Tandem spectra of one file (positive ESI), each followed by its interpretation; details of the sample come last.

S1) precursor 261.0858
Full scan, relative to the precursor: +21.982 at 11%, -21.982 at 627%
101.0702  84 <C4H9N2O+ loss of C4H9NaO3S>; 102.0527  97; 109.0280  113 <C6H5O2+ loss of C2H13N2NaO2S>; 110.0592  97 <C6H8NO+ loss of C2H10NNaO3S>; 111.0415  106 <C4H8NaO2+ loss of C4H10N2O2S>; 114.0535  177 <C5H8NO2+ loss of C3H10NNaO2S>; 130.0485  999 <C5H8NO3+ loss of C3H10NNaOS>; 134.0587  263 <C8H8NO+ loss of H10NNaO3S>; 135.0086  123; 142.0487  172 <C6H8NO3+ loss of C2H10NNaOS>; 144.0632  82; 148.0732  96; 162.0533  186; 164.0707  104; 164.9276  94; 180.0639  121; 192.0629  215; 194.0799  131; 208.0580  568; 209.0900  150; 238.0686  103; 261.0864  234 <precursor>
Result: [M+Na]+ of C8H18N2O4S; best candidate, uncertain: 4-(2-Hydroxyethyl)-1-piperazineethanesulfonic acid, O=S(=O)(O)CCN1CCN(CCO)CC1. This ion alone may not settle the call. Retention time: 8.0 min. Energy setting: 18.

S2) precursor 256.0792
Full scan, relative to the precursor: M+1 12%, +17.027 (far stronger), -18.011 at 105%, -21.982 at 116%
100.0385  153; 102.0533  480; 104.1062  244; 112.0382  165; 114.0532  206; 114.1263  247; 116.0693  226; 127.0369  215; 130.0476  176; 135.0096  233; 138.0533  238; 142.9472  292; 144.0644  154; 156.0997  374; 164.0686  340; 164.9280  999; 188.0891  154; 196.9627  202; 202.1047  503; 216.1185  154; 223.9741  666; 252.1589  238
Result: Mass differences fit C5H7NO3 to 127.0369. Low-mass fragments fit 144.0644 C6H10NO3+, 116.0693 C5H10NO2+, 114.0532 C5H8NO2+, 112.0382 C5H6NO2+, 104.1062 C5H14NO+, 102.0533 C4H8NO2+, 100.0385 C4H6NO2+. Retention time: 8.2 min. Energy setting: 18.

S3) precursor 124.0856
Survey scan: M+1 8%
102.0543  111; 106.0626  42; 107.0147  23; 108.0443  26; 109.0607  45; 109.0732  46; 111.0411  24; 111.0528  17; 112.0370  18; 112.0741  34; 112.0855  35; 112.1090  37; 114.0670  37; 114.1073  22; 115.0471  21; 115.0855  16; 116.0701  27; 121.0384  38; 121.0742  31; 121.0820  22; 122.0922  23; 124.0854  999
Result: The ion is C6H10N3+. Possibly formed in the source. Retention time: 7.8 min. Energy setting: 7.

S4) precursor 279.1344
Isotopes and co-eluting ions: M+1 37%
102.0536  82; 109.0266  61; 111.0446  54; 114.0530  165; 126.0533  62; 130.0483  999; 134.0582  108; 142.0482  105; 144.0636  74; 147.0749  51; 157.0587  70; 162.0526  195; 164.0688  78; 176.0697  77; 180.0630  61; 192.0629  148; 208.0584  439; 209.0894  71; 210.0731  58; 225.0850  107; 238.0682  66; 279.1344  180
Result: Low-mass fragments fit 147.0749 C5H11N2O3+, 144.0636 C6H10NO3+, 130.0483 C5H8NO3+, 102.0536 C4H8NO2+. Retention time: 8.0 min. Energy setting: 20.

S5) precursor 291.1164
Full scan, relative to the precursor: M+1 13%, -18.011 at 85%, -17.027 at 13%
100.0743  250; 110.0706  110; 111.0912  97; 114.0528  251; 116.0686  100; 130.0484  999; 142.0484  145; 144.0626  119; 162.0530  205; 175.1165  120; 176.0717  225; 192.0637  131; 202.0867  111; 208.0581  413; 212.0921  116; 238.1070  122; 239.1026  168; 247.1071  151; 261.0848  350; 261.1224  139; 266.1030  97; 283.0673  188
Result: The ion is C11H19N2O7+. This ion alone may not settle the call. Retention time: 7.9 min. Energy setting: 21.

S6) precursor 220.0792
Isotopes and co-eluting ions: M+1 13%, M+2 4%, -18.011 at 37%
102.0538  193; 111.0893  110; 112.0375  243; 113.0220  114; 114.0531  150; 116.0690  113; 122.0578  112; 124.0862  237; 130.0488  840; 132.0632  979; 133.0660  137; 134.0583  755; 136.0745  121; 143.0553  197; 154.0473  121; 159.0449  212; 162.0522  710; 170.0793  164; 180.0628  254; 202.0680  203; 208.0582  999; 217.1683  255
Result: Mass differences fit H2O to 202.0680. Low-mass fragments fit 130.0488 C5H8NO3+, 116.0690 C5H10NO2+, 114.0531 C5H8NO2+, 113.0220 C5H5O3+, 112.0375 C5H6NO2+, 102.0538 C4H8NO2+. Retention time: 8.1 min. Energy setting: 15.

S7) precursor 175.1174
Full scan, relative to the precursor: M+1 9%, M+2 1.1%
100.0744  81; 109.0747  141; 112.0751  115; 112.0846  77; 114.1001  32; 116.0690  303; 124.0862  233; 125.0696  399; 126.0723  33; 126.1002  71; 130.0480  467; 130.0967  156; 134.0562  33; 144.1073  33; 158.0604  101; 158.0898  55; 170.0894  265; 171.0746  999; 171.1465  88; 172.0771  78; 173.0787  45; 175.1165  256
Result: Likely formula C6H14N4O2 ([M+H]+, ion C6H15N4O2+). Retention time: 8.0 min. Energy setting: 12.

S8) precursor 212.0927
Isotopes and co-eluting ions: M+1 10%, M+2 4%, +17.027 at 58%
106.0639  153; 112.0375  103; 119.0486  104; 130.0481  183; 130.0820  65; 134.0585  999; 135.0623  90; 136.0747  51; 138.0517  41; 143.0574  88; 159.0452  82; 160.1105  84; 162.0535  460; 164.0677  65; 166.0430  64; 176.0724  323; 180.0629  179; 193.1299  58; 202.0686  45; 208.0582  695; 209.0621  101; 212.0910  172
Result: Mass differences fit 2 H2O to 176.0724. Low-mass fragments fit 136.0747 C8H10NO+, 106.0639 C7H8N+. Retention time: 7.9 min. Energy setting: 14.5.

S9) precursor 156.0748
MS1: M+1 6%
102.0903  24; 103.0371  145; 110.0698  999 <C5H8N3+ histidine immonium>; 111.0726  49; 113.0684  21; 124.0856  36; 156.0740  197 <precursor>
Result: [M+H]+ of C6H9N3O2, probably histidine, NC(Cc1c[nH]cn1)C(=O)O. Class: Carboxylic acids and derivatives. Retention time: 8.1 min. Energy setting: 10.
Ranked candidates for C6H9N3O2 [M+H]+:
histidine, NC(Cc1c[nH]cn1)C(=O)O 0.81
something else 0.19

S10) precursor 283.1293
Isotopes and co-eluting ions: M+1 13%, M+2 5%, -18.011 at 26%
101.0699  77 <C4H9N2O+ loss of C6H14O4S>; 109.0271  59 <C6H5O2+ loss of C4H18N2O3S>; 114.0536  97 <C5H8NO2+ loss of C5H15NO3S>; 126.0532  60 <C6H8NO2+ loss of C4H15NO3S>; 127.0370  66 <C6H7O3+ loss of C4H16N2O2S>; 130.0487  999 <C5H8NO3+ loss of C5H15NO2S>; 134.0583  79 <C8H8NO+ loss of C2H15NO4S>; 135.0087  62; 142.0481  120 <C6H8NO3+ loss of C4H15NO2S>; 147.0752  79 <C5H11N2O3+ loss of C5H12O2S>; 162.0538  128; 164.0684  97 <C9H10NO2+ loss of CH13NO3S>; 176.0699  54; 180.0637  53; 192.0633  111; 208.0582  435; 209.0902  74; 225.0847  122; 228.0845  51; 238.0685  63; 273.1049  61; 279.1339  202
Result: Likely formula C10H22N2O5S ([M+H]+, ion C10H23N2O5S+). This scan alone may not settle the call. Retention time: 8.0 min. Energy setting: 20.

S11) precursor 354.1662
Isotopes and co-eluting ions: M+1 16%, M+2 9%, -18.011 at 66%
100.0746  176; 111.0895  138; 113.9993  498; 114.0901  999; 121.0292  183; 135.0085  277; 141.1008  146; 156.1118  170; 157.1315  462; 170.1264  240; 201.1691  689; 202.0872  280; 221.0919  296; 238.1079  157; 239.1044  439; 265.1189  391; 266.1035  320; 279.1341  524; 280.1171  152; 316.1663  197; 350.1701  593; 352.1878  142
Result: Mass differences fit C2H5NO2 to 279.1341. Retention time: 7.9 min. Energy setting: 26.

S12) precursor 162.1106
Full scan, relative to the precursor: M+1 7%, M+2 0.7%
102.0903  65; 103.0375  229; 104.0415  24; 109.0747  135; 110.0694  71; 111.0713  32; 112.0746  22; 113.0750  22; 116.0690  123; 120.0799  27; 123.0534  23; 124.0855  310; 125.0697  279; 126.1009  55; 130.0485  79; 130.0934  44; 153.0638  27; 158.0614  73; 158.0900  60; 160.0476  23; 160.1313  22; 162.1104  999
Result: Best ion formula, uncertain: C7H16NO3+. This spectrum alone may not be enough to confirm it. Retention time: 7.9 min. Energy setting: 10.5.

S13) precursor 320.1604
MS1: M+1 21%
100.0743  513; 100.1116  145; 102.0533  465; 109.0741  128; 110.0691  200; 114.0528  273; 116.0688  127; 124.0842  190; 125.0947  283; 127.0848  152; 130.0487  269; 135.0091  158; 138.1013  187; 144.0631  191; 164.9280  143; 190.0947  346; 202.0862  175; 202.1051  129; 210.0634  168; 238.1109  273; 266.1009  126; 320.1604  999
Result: Low-mass fragments fit 138.1013 C7H12N3+, 130.0487 C5H8NO3+, 116.0688 C5H10NO2+, 102.0533 C4H8NO2+, 100.1116 C6H14N+. Retention time: 8.2 min. Energy setting: 23.

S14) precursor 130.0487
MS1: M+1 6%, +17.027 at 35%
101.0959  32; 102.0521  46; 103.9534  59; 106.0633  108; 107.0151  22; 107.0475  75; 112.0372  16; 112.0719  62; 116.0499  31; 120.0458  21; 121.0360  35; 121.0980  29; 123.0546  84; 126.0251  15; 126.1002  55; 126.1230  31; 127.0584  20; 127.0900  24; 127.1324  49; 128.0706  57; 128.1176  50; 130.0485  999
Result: Best ion formula, uncertain: C5H8NO3+. Retention time: 7.9 min. Energy setting: 8.

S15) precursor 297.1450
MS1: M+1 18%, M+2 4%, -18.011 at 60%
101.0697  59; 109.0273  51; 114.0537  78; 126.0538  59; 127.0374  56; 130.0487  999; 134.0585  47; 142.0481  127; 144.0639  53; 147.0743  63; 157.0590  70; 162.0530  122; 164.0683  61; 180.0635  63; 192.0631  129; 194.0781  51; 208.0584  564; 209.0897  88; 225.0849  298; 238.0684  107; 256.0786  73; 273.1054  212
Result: Low-mass fragments fit 147.0743 C5H11N2O3+, 130.0487 C5H8NO3+, 114.0537 C5H8NO2+, 101.0697 C4H9N2O+. Retention time: 7.9 min. Energy setting: 21.

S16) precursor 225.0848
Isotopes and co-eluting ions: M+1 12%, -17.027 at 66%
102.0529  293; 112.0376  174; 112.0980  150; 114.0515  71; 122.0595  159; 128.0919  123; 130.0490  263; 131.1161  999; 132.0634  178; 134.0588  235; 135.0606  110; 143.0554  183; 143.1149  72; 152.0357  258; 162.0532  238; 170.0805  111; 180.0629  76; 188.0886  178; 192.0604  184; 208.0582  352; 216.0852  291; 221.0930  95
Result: Best ion formula, uncertain: C10H13N2O4+. This scan alone may not settle the call. Some main peaks are unassigned, so the spectrum may be mixed. Retention time: 7.9 min. Energy setting: 16.

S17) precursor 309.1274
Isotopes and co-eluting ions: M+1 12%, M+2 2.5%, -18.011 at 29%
101.0693  87 <C4H9N2O+>; 126.0537  118 <C6H8NO2+ loss of C5H13NO6>; 127.0393  66; 130.0482  999 <C5H8NO3+ loss of C6H13NO5>; 142.0484  129 <C6H8NO3+ loss of C5H13NO5>; 144.0638  72 <C6H10NO3+ loss of C5H11NO5>; 148.0744  89 <C9H10NO+ loss of C2H11NO7>; 157.0592  102 <C6H9N2O3+ loss of C5H12O5>; 162.0523  106; 164.0677  115; 176.0685  68 <C10H10NO2+ loss of CH11NO6>; 180.0631  74 <C9H10NO3+ loss of C2H11NO5>; 192.0630  155 <C10H10NO3+ loss of CH11NO5>; 208.0585  615 <C10H10NO4+ loss of CH11NO4>; 209.0591  94; 209.0942  96; 225.0852  282 <C10H13N2O4+ loss of CH8O4>; 226.0680  94 <C10H12NO5+ loss of CH9NO3>; 238.0688  174 <C11H12NO5+ loss of H9NO3>; 261.0855  323; 262.0889  77; 273.1057  159 <C11H17N2O6+ loss of 2 H2O>
Result: Tentatively NC(=O)CCC(NCC(=O)C(O)C(O)C(O)CO)C(=O)O or a related isomer (C11H20N2O8, [M+H]+). Class: Carboxylic acids and derivatives. Retention time: 7.9 min. Energy setting: 22.
Ranked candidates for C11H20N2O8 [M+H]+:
NC(=O)CCC(NCC(=O)C(O)C(O)C(O)CO)C(=O)O 0.41
something else 0.59

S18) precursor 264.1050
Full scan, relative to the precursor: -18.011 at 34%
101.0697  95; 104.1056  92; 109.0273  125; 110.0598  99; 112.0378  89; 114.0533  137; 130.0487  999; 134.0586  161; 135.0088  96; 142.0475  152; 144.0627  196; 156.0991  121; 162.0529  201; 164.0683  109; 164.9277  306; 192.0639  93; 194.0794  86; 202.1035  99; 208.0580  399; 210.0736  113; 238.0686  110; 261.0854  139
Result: Mass differences fit 3 H2O to 210.0736. Low-mass fragments fit 130.0487 C5H8NO3+, 114.0533 C5H8NO2+, 112.0378 C5H6NO2+, 110.0598 C6H8NO+, 104.1056 C5H14NO+, 101.0697 C4H9N2O+. Retention time: 8.2 min. Energy setting: 19.

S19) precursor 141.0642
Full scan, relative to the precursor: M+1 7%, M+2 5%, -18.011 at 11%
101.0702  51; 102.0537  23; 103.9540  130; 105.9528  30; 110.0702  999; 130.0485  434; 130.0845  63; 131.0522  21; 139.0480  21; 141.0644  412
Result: Low-mass fragments fit 101.0702 C4H9N2O+. Retention time: 7.9 min. Energy setting: 9.

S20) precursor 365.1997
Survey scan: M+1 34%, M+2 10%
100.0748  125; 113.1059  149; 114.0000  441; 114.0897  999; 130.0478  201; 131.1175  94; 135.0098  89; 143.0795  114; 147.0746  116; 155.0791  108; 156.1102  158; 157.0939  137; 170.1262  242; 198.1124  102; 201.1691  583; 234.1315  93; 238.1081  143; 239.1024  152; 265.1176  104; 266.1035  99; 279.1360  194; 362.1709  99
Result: Low-mass fragments fit 147.0746 C5H11N2O3+, 143.0795 C6H11N2O2+, 131.1175 C6H15N2O+, 113.1059 C6H13N2+. Retention time: 7.9 min. Energy setting: 27.

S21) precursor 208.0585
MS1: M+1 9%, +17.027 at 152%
103.0196  142; 106.0637  129 <C7H8N+ loss of C3H2O4>; 107.0477  80 <C7H7O+ loss of C3H3NO3>; 116.0685  140; 118.0620  90; 119.0485  186 <C8H7O+ loss of C2H3NO3>; 131.0129  106; 134.0583  999 <C8H8NO+ loss of C2H2O3>; 135.0613  136; 136.0746  132 <C8H10NO+ loss of C2O3>; 138.0520  91; 146.0585  94 <C9H8NO+ loss of CH2O3>; 147.0463  82; 158.1250  82; 159.0450  220; 162.0532  370 <C9H8NO2+ loss of CH2O2>; 163.0548  108; 176.0721  603; 180.0634  311 <C9H10NO3+ loss of CO>; 192.0632  140; 203.1431  82; 208.0590  656 <precursor>
Result: Best ion formula, uncertain: C10H10NO4+. This spectrum alone may not be enough to confirm it. Retention time: 7.9 min. Energy setting: 14.

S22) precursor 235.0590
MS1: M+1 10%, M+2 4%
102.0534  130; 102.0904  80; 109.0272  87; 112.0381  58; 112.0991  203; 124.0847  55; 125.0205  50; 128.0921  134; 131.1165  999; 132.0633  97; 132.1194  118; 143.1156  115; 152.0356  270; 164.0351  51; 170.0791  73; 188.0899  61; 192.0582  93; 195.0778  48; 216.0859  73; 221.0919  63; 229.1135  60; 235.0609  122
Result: Low-mass fragments fit 112.0381 C5H6NO2+, 102.0534 C4H8NO2+. Retention time: 8.0 min. Energy setting: 16.

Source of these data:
Organism or sample type: Homo sapiens
Mass spectrometer: Agilent 6550 QTOF
Sample: material: follicular fluid; method: HILIC positive mode; clinical group: unexplained infertility; fertility status: UI; sample source: Follicular fluid
Project: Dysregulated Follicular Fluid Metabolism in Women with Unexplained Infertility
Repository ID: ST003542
